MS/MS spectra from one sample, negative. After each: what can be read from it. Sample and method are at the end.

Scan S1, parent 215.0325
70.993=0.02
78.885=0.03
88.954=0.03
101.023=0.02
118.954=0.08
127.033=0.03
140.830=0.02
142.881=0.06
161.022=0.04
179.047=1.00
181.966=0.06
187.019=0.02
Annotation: Main product ions: 161.022 C2H10O6P-, 118.954 C2O4P-. Tentative composition C5H12O7P-. Some main peaks are unassigned, so the spectrum may be mixed. tR 725 s. CE 35.

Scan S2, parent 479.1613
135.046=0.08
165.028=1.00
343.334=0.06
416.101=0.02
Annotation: Candidate ion formulas, none certain: C24H26F3N2O3S- (score 0.57, explains 80%). Top candidate: [M-H]- of C24H27F3N2O3S. tR 759 s. CE 35.

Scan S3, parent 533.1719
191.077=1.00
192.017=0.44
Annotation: Tentative composition C19H33O17-. This scan alone may not settle the call. Some main peaks are unassigned, so the spectrum may be mixed. tR 787 s. CE 35.

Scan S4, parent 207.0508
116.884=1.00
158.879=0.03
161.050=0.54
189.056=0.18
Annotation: Ion formula C7H11O7-; adduct and structure open. This ion alone may not settle the call. Some main peaks are unassigned, so the spectrum may be mixed. tR 727 s. CE 35.

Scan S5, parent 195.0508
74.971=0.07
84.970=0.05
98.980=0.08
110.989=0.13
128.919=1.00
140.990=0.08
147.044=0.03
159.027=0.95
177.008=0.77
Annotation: Tentative composition C6H11O7-. Some main peaks are unassigned, so the spectrum may be mixed. tR 715 s. CE 35.

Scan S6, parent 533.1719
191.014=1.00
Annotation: Tentative composition C19H33O17-. This scan alone may not settle the call. tR 786 s. CE 35.

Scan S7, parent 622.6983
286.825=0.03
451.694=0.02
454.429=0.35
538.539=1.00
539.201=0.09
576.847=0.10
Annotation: Likely inorganic or metal-containing ion. tR 694 s. CE 35.

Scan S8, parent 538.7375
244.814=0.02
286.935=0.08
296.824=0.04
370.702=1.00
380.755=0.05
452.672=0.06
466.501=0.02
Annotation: Likely inorganic or metal-containing ion. tR 692 s. CE 35.

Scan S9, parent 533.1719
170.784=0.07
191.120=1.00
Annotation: Tentative composition C19H33O17-. This scan alone may not settle the call. Some main peaks are unassigned, so the spectrum may be mixed. tR 785 s. CE 35.

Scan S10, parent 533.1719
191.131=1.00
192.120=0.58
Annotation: Tentative composition C19H33O17-. This scan alone may not settle the call. Some main peaks are unassigned, so the spectrum may be mixed. tR 788 s. CE 35.

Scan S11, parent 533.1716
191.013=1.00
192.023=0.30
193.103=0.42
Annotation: Tentative composition C19H33O17-. This scan alone may not settle the call. tR 794 s. CE 35.

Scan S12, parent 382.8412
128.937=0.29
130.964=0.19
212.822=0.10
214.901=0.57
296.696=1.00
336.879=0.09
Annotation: Likely inorganic or metal-containing ion. tR 698 s. CE 35.

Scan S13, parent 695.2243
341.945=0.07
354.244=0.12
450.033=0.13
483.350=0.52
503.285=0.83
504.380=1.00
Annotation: Tentative composition C25H43O22-. This scan alone may not settle the call. Some main peaks are unassigned, so the spectrum may be mixed. tR 801 s. CE 35.

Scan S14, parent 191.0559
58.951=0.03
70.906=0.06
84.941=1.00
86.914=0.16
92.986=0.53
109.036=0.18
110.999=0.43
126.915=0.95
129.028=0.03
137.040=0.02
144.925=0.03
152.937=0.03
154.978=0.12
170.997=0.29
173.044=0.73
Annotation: Tentative composition C7H11O6-. Some main peaks are unassigned, so the spectrum may be mixed. The spectrum may be mixed. tR 792 s. CE 35.

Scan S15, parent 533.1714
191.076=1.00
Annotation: Tentative composition C19H33O17-. This scan alone may not settle the call. Some main peaks are unassigned, so the spectrum may be mixed. tR 823 s. CE 35.

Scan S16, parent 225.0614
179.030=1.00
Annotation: Ion formula C7H13O8-; adduct and structure open. This scan alone may not settle the call. Some main peaks are unassigned, so the spectrum may be mixed. tR 705 s. CE 35.

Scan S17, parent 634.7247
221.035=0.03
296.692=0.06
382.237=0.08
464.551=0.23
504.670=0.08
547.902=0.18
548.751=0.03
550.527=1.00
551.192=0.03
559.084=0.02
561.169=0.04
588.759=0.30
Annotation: Likely inorganic or metal-containing ion. tR 701 s. CE 35.

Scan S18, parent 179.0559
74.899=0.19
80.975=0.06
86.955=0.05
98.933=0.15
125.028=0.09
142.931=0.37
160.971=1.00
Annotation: Tentative composition C6H11O6-. Some main peaks are unassigned, so the spectrum may be mixed. tR 818 s. CE 35.

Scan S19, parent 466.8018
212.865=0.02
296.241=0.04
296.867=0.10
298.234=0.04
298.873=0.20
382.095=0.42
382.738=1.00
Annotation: Likely inorganic or metal-containing ion. tR 693 s. CE 35.

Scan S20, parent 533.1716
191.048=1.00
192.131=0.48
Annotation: Tentative composition C19H33O17-. This scan alone may not settle the call. Some main peaks are unassigned, so the spectrum may be mixed. tR 790 s. CE 35.

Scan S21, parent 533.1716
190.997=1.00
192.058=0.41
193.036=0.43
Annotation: Tentative composition C19H33O17-. This scan alone may not settle the call. tR 790 s. CE 35.

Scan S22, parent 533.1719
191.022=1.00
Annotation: Tentative composition C19H33O17-. This scan alone may not settle the call. Some main peaks are unassigned, so the spectrum may be mixed. tR 788 s. CE 35.

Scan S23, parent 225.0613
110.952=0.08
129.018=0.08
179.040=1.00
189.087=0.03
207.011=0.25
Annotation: Tentative composition C7H13O8-. This scan alone may not settle the call. Some main peaks are unassigned, so the spectrum may be mixed. tR 737 s. CE 35.

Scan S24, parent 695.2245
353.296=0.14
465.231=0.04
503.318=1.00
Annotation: Tentative composition C25H43O22-. This scan alone may not settle the call. Some main peaks are unassigned, so the spectrum may be mixed. tR 798 s. CE 35.

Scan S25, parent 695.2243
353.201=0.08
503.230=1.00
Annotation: Tentative composition C25H43O22-. This scan alone may not settle the call. tR 800 s. CE 35.

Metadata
Listed for the study as a whole: Petroselinum crispum, blank sample
MS platform: LTQ-FT (Thermo Fisher Scientific)
Sample metadata: organism: Petroselinum crispum; tissue: shoot; cultivar: Paramount; treatment: cultivation shelf grown
Title: LC-MS analysis of parsley
